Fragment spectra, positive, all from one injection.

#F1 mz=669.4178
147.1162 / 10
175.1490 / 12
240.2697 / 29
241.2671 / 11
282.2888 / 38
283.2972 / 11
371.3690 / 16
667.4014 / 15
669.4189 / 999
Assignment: Tentative composition C34H62NaO11+. Another ion of the same compound would help confirm this. RT = 588 s

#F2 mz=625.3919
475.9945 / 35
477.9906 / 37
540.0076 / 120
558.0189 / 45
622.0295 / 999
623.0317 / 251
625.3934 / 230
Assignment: Tentative composition C32H58NaO10+. Another ion of the same compound would help confirm this. Some main peaks are unassigned, so the spectrum may be mixed. RT = 587 s

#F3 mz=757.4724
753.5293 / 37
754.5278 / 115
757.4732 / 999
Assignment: The ion is C38H70NaO13+. Another ion of the same compound would help confirm this. RT = 589 s

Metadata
Species: Homo sapiens
MS platform: maXis
Preparation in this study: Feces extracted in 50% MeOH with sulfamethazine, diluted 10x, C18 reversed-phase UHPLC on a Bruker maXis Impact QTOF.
Method: C18 RP-UHPLC, Bruker maXis Impact
Treatment: with buffer
Material: feces
Clinical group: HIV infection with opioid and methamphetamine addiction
Extract: 50% methanol
Study: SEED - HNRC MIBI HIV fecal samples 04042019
Tags: CMI, SEED, HIV, fecal, Human
